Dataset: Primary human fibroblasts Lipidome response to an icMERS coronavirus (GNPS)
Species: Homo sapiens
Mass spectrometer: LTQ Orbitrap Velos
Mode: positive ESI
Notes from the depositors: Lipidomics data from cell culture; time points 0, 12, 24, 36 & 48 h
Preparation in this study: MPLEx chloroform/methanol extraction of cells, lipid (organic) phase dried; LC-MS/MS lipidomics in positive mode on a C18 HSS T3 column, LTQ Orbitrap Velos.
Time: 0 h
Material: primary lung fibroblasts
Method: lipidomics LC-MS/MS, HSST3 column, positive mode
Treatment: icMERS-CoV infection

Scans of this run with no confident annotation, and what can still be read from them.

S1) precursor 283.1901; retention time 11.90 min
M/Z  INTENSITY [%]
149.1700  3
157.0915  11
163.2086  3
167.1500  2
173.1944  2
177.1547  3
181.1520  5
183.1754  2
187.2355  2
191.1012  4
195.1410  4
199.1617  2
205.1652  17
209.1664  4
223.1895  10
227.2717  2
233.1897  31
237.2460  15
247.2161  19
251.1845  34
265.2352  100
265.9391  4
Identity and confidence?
Best ion formula, uncertain: C16H27O4+. This scan alone may not settle the call. Some main peaks are unassigned, so the spectrum may be mixed.

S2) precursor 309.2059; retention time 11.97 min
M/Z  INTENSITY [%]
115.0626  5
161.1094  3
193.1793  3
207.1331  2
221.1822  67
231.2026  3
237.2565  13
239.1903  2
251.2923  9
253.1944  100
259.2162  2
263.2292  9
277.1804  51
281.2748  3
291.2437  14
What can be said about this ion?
The ion is C18H29O4+. This scan alone may not settle the call. Some main peaks are unassigned, so the spectrum may be mixed.

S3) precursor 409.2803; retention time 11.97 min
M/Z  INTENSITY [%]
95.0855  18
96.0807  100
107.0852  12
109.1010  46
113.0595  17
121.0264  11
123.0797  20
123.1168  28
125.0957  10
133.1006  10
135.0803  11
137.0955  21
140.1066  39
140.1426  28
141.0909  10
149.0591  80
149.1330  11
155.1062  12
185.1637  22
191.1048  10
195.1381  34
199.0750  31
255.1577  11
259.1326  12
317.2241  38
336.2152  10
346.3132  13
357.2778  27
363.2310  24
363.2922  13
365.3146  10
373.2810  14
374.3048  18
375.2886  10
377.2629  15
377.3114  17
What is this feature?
By mass alone: 149.1330 C11H17+, 140.1426 C9H18N+, 133.1006 C10H13+, 123.1168 C9H15+, 109.1010 C8H13+, 107.0852 C8H11+, 96.0807 C6H10N+, 95.0855 C7H11+. No confident formula. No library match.

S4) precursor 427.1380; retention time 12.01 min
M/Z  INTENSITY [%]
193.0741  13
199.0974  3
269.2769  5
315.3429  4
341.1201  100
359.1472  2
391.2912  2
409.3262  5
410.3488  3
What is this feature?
Best ion formula, uncertain: C23H23O8+. This scan alone may not settle the call.

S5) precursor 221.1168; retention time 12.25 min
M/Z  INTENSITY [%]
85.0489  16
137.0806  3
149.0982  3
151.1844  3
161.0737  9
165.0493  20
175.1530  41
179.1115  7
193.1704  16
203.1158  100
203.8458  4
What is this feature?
The ion is C13H17O3+. This scan alone may not settle the call. Some main peaks are unassigned, so the spectrum may be mixed.

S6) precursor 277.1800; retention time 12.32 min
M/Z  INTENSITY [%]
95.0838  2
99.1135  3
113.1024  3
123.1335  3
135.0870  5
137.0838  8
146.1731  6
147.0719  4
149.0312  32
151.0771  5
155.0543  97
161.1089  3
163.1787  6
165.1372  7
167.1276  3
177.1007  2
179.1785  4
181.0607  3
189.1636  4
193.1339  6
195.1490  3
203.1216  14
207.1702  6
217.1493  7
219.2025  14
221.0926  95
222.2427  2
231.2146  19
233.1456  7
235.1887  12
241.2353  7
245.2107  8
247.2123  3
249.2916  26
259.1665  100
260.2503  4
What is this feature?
The ion is C17H25O3+. This scan alone may not settle the call. Some main peaks are unassigned, so the spectrum may be mixed.

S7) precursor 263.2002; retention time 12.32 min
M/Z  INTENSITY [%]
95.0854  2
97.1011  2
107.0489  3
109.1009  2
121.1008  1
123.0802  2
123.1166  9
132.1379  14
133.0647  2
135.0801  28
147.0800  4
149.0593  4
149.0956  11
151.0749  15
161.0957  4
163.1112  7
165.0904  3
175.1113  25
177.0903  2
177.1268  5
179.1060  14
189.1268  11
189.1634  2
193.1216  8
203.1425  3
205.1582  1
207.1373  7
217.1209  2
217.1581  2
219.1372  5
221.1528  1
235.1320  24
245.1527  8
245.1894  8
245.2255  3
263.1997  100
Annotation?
Best ion formula, uncertain: C17H27O2+. Confidence 0.89.
Assigned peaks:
  95.0854 C7H11+
  97.1011 C7H13+
  107.0489 C7H7O+
  109.1009 C8H13+
  121.1008 C9H13+
  123.0802 C8H11O+
  123.1166 C9H15+
  133.0647 C9H9O+
  135.0801 C9H11O+
  147.0800 C10H11O+
  149.0593 C9H9O2+
  149.0956 C10H13O+
  151.0749 C9H11O2+
  161.0957 C11H13O+
  163.1112 C11H15O+
  165.0904 C10H13O2+ loss of C7H14
  175.1113 C12H15O+ loss of C5H12O
  177.0903 C11H13O2+ loss of C6H14
  177.1268 C12H17O+ loss of C5H10O
  179.1060 C11H15O2+ loss of C6H12
  189.1268 C13H17O+ loss of C4H10O
  189.1634 C14H21+ loss of C3H6O2
  193.1216 C12H17O2+ loss of C5H10
  203.1425 C14H19O+ loss of C3H8O
  205.1582 C14H21O+ loss of C3H6O
  207.1373 C13H19O2+ loss of C4H8
  217.1581 C15H21O+ loss of C2H6O
  219.1372 C14H19O2+ loss of C3H8
  221.1528 C14H21O2+ loss of C3H6
  245.1894 C17H25O+ loss of H2O
  263.1997 C17H27O2+ precursor

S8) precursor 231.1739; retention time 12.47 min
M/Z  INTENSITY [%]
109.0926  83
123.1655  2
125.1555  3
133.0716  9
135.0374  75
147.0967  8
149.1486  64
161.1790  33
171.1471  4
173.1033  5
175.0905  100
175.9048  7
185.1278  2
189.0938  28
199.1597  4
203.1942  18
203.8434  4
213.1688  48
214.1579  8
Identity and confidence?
The ion is C16H23O+. This scan alone may not settle the call. Some main peaks are unassigned, so the spectrum may be mixed.

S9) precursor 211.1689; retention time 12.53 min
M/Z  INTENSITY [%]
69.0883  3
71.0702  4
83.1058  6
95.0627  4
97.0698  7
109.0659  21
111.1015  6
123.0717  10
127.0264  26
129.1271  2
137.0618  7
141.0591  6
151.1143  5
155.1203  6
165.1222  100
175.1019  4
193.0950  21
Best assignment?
The ion is C13H23O2+. This scan alone may not settle the call. Some main peaks are unassigned, so the spectrum may be mixed.

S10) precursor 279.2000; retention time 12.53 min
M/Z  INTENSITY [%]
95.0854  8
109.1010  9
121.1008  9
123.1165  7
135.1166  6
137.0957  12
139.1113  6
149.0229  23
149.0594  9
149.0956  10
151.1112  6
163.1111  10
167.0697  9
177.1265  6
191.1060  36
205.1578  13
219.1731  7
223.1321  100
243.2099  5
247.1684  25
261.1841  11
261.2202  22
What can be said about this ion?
No confident formula. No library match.

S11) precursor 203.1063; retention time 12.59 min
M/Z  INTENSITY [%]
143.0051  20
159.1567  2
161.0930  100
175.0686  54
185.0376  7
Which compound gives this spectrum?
The ion is C13H15O2+. This scan alone may not settle the call. Some main peaks are unassigned, so the spectrum may be mixed.

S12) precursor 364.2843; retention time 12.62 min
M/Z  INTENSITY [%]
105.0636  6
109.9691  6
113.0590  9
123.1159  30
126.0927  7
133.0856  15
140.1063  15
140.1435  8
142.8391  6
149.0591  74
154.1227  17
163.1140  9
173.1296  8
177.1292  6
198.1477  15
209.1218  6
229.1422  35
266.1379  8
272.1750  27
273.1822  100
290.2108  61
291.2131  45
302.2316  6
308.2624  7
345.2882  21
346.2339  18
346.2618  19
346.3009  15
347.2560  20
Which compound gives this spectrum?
Best ion formula, uncertain: C22H38NO3+. This scan alone may not settle the call.

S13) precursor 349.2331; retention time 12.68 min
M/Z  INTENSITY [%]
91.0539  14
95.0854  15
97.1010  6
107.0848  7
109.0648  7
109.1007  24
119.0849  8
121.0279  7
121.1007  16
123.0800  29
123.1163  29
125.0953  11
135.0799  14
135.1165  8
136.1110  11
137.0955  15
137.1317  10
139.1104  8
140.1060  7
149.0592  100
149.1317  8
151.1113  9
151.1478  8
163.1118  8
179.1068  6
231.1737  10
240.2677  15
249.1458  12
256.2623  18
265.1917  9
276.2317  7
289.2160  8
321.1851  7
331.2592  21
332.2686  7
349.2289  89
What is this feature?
By mass alone: 151.1478 C11H19+, 135.1165 C10H15+, 123.1163 C9H15+, 121.1007 C9H13+, 109.1007 C8H13+, 97.1010 C7H13+, 95.0854 C7H11+, 91.0539 C7H7+. No confident formula. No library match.

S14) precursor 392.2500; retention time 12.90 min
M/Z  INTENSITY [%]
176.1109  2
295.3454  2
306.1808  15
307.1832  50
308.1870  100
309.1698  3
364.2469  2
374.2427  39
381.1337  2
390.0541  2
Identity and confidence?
Formula candidates: C19H35N3NaO4+ (score 0.22, explains 71%). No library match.

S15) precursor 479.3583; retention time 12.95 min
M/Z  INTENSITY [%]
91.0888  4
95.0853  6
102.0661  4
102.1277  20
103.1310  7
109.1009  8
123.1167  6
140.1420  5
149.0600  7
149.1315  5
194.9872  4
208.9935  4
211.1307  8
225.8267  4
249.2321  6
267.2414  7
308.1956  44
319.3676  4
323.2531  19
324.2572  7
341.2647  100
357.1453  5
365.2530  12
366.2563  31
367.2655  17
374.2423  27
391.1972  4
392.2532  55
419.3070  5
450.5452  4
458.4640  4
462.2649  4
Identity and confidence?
By mass alone: 140.1420 C9H18N+, 123.1167 C9H15+, 109.1009 C8H13+, 102.1277 C6H16N+, 95.0853 C7H11+. No confident formula. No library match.

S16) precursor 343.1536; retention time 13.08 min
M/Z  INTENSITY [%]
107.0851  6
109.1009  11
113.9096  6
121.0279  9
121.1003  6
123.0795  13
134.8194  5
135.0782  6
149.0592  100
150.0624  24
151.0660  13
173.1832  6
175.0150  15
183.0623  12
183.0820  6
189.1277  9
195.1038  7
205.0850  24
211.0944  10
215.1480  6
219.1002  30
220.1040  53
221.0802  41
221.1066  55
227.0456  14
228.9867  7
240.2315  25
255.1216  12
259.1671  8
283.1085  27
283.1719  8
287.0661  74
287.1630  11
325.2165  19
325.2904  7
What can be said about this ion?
Reads as calcium adduct ion (CaC14H27N2O5+). Confidence 0.51.
